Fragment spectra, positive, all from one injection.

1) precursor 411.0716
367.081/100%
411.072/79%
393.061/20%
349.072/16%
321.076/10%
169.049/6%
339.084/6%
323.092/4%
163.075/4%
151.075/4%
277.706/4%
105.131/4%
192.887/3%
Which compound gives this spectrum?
Precursor loses CO2 to 367.081. Small ions: 169.049 C8H9O4+. Elutes at 540 s.

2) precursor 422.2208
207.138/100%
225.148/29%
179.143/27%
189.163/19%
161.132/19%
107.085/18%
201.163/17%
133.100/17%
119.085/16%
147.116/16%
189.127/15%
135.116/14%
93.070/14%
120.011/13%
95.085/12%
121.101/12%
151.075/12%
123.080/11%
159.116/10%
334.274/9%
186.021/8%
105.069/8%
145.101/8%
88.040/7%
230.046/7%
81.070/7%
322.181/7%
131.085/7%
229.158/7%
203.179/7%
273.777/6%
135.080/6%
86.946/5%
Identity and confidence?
Candidate ion formulas, none certain: C19H36NO7S+, score 0.82. Assuming C19H36NO7S+: fragment formulas: 229.158 C16H21O+, 225.148 C13H21O3+, 207.138 C13H19O2+, 203.179 C15H23+, 201.163 C15H21+, 189.163 C14H21+, 189.127 C13H17O+, 186.021 C7H8NO3S+, 179.143 C12H19O+, 161.132 C12H17+, 159.116 C12H15+, 151.075 C9H11O2+, 147.116 C11H15+, 145.101 C11H13+, 135.116 C10H15+, 135.080 C9H11O+, 133.100 C10H13+, 131.085 C10H11+, 123.080 C8H11O+, 121.101 C9H13+, 120.011 C3H6NO2S+, 119.085 C9H11+, 107.085 C8H11+, 105.069 C8H9+, 95.085 C7H11+, 93.070 C7H9+, 88.040 C3H6NO2+, 81.070 C6H9+. Elutes at 542 s.

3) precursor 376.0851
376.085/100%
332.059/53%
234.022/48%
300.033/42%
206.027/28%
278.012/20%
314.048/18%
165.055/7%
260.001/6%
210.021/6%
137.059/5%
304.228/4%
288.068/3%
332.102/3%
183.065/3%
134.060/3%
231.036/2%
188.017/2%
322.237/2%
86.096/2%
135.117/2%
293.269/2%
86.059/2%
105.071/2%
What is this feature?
Tentative composition C18H18NO6S+. Elutes at 543 s.
Peak assignments: 376.085 = C18H18NO6S+ (precursor) | 314.048 = C16H12NO4S+ (loss of C2H6O2) | 300.033 = C15H10NO4S+ (loss of C3H8O2) | 288.068 = C15H14NO3S+ (loss of C3H4O3) | 278.012 = C12H8NO5S+ (loss of C6H10O) | 234.022 = C11H8NO3S+ | 210.021 = C9H8NO3S+ | 206.027 = C10H8NO2S+ | 183.065 = C9H11O4+ | 165.055 = C9H9O3+ | 137.059 = C8H9O2+ | 134.060 = C8H8NO+

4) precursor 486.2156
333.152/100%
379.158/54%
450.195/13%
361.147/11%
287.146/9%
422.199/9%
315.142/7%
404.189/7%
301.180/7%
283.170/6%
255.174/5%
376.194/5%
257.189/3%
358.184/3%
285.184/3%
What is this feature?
Tentative composition C23H36NO8S+. Elutes at 544 s.

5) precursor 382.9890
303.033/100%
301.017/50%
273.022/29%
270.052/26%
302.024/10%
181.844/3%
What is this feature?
C15H11O8S2+; most likely C15H10O8S2 as [M+H]+. No structure assigned. Elutes at 547 s.

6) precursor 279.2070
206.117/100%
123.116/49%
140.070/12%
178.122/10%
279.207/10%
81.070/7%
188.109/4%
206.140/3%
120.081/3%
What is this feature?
C16H27N2O2+; most likely C16H26N2O2 as [M+H]+. No structure assigned. Elutes at 547 s.
Peak assignments: 279.207 = C16H27N2O2+ (precursor) | 206.117 = C12H16NO2+ (loss of C4H11N) | 178.122 = C11H16NO+ | 140.070 = C7H10NO2+ | 123.116 = C9H15+ | 81.070 = C6H9+

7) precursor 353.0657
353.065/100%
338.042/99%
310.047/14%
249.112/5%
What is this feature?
Tentative composition C19H13O7+. Elutes at 548 s.
Peak assignments: 353.065 = C19H13O7+ (precursor) | 338.042 = C18H10O7+• | 310.047 = C17H10O6+•

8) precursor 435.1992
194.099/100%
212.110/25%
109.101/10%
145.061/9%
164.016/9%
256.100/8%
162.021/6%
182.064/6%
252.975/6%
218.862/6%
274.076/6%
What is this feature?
Small ions: 145.061 C5H9N2O3+, 109.101 C8H13+. Elutes at 548 s.

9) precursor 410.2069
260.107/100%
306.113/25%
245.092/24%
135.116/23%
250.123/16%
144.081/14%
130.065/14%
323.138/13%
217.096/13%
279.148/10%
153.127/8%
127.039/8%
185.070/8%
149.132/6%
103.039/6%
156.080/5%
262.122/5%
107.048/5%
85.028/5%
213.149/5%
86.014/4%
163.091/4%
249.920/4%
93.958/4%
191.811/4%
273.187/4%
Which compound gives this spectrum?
Small ions: 153.127 C10H17O+, 149.132 C11H17+, 144.081 C10H10N+, 135.116 C10H15+, 130.065 C9H8N+, 127.039 C6H7O3+, 107.048 C7H7O+, 103.039 C4H7O3+. Candidate ion formulas, none certain: C23H28N3O4+, score 0.11. Elutes at 548 s.

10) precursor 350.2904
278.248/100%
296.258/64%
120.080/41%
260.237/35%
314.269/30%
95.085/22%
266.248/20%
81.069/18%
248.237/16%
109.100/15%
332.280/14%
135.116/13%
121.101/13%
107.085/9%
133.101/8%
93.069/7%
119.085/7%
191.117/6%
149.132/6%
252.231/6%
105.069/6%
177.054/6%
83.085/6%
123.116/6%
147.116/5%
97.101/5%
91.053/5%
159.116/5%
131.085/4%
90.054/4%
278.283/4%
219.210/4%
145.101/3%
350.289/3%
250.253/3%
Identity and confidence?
C18H40NO5+; most likely C18H39NO5 as [M+H]+. No structure assigned. Elutes at 552 s.
Peak assignments: 350.289 = C18H40NO5+ (precursor) | 314.269 = C18H36NO3+ (loss of 2 H2O) | 296.258 = C18H34NO2+ (loss of 3 H2O) | 278.248 = C18H32NO+ (loss of H8O4) | 266.248 = C17H32NO+ (loss of CH8O4) | 260.237 = C18H30N+ (loss of H10O5) | 252.231 = C16H30NO+ (loss of C2H10O4) | 248.237 = C17H30N+ | 159.116 = C12H15+ | 149.132 = C11H17+ | 147.116 = C11H15+ | 135.116 = C10H15+ | 133.101 = C10H13+ | 131.085 = C10H11+ | 123.116 = C9H15+ | 121.101 = C9H13+ | 120.080 = C8H10N+ | 119.085 = C9H11+ | 109.100 = C8H13+ | 107.085 = C8H11+ | 105.069 = C8H9+ | 97.101 = C7H13+ | 95.085 = C7H11+ | 93.069 = C7H9+ | 91.053 = C7H7+ | 90.054 = C3H8NO2+ | 83.085 = C6H11+ | 81.069 = C6H9+

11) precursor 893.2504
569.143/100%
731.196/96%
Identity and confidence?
Tentative composition C44H45O20+. Elutes at 553 s.
Peak assignments: 731.196 = C38H35O15+ | 569.143 = C32H25O10+

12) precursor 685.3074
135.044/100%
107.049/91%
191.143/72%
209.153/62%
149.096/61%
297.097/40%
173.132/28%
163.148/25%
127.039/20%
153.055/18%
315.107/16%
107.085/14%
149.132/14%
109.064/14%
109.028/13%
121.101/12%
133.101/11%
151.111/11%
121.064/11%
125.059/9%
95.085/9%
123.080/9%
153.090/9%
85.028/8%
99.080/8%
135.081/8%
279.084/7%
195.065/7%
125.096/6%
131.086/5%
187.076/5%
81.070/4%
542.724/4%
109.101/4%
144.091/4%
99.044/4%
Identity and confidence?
Candidate ion formulas, none certain: C33H49O15+, score 0.84. The first would be C33H48O15 as [M+H]+. Assuming C33H49O15+: fragments: 315.107 C14H19O8+, 209.153 C13H21O2+, 195.065 C10H11O4+, 191.143 C13H19O+, 173.132 C13H17+, 163.148 C12H19+, 153.090 C9H13O2+, 153.055 C8H9O3+, 151.111 C10H15O+, 149.132 C11H17+, 149.096 C10H13O+, 135.081 C9H11O+, 135.044 C8H7O2+, 133.101 C10H13+, 131.086 C10H11+, 127.039 C6H7O3+, 125.096 C8H13O+, 125.059 C7H9O2+, 123.080 C8H11O+, 121.101 C9H13+, 121.064 C8H9O+, 109.101 C8H13+, 109.064 C7H9O+, 109.028 C6H5O2+, 107.085 C8H11+, 107.049 C7H7O+, 99.080 C6H11O+, 95.085 C7H11+, 85.028 C4H5O2+, 81.070 C6H9+. Elutes at 556 s.

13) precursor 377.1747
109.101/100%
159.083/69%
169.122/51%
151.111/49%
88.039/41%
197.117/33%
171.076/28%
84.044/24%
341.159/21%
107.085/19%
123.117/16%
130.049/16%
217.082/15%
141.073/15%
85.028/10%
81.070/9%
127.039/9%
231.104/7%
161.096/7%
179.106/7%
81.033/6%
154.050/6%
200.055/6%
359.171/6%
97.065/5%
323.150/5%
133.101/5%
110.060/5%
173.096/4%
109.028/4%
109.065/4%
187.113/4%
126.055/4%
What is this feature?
Small ions: 171.076 C7H11N2O3+, 169.122 C10H17O2+, 151.111 C10H15O+, 133.101 C10H13+, 130.049 C5H8NO3+, 123.117 C9H15+, 110.060 C6H8NO+, 109.101 C8H13+, 107.085 C8H11+, 97.065 C6H9O+, 88.039 C3H6NO2+, 85.028 C4H5O2+, 84.044 C4H6NO+, 81.070 C6H9+, 81.033 C5H5O+. Commonly read as 84.044 (glutamate or glutamine fragment), though other structures fit. Elutes at 556 s.

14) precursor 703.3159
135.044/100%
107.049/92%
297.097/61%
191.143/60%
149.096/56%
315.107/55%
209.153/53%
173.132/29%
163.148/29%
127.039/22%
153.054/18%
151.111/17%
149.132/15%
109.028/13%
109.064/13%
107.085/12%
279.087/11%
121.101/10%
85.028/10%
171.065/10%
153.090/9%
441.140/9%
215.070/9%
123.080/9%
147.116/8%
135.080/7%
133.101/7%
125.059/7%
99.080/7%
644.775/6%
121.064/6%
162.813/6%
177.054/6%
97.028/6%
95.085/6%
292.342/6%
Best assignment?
Tentative composition C33H51O16+. Elutes at 558 s.
Peak assignments: 315.107 = C14H19O8+ | 297.097 = C14H17O7+ | 215.070 = C13H11O3+ | 209.153 = C13H21O2+ | 191.143 = C13H19O+ | 177.054 = C10H9O3+ | 173.132 = C13H17+ | 171.065 = C8H11O4+ | 163.148 = C12H19+ | 153.090 = C9H13O2+ | 153.054 = C8H9O3+ | 151.111 = C10H15O+ | 149.132 = C11H17+ | 149.096 = C10H13O+ | 147.116 = C11H15+ | 135.080 = C9H11O+ | 135.044 = C8H7O2+ | 133.101 = C10H13+ | 127.039 = C6H7O3+ | 125.059 = C7H9O2+ | 123.080 = C8H11O+ | 121.101 = C9H13+ | 121.064 = C8H9O+ | 109.064 = C7H9O+ | 109.028 = C6H5O2+ | 107.085 = C8H11+ | 107.049 = C7H7O+ | 99.080 = C6H11O+ | 97.028 = C5H5O2+ | 95.085 = C7H11+ | 85.028 = C4H5O2+

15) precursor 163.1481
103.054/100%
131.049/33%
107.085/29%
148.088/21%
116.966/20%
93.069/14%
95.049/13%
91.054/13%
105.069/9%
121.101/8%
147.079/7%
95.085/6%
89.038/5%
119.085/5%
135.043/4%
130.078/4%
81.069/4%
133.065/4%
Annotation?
Tentative composition C12H19+. Much of the strong signal is not assigned to this ion. Elutes at 559 s.

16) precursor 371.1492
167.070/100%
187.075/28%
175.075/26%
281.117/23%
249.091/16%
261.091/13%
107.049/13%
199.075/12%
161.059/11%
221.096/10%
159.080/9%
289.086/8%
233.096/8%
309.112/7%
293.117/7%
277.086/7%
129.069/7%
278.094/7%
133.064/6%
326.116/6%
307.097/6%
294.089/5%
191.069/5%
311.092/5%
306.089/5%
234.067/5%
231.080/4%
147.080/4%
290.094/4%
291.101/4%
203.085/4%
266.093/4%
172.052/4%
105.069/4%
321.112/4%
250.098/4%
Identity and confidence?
Tentative composition C21H23O6+. Elutes at 562 s.
Ranked candidates for C21H24O7 [M+H-H2O]+: Simulanol, COc1cc(C2Oc3c(OC)cc(C=CCO)cc3C2CO)cc(OC)c1O 0.20 | not listed 0.80
Peak assignments: 309.112 = C19H17O4+ (loss of C2H6O2) | 291.101 = C19H15O3+ (loss of C2H8O3) | 289.086 = C19H13O3+ (loss of C2H10O3) | 281.117 = C18H17O3+ (loss of C3H6O3) | 261.091 = C18H13O2+ | 249.091 = C17H13O2+ | 233.096 = C17H13O+ | 221.096 = C16H13O+ | 203.085 = C16H11+ | 199.075 = C13H11O2+ | 191.069 = C11H11O3+ | 187.075 = C12H11O2+ | 175.075 = C11H11O2+ | 167.070 = C9H11O3+ | 161.059 = C10H9O2+ | 159.080 = C11H11O+ | 147.080 = C10H11O+ | 133.064 = C9H9O+ | 129.069 = C10H9+ | 107.049 = C7H7O+

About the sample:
Organism or sample type: Sorghum bicolor
Acquired on: Orbitrap Fusion
Method: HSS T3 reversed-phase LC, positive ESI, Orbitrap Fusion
Strain: accession PI29
Material: root
Dataset: Sorghum Root Metabolomics
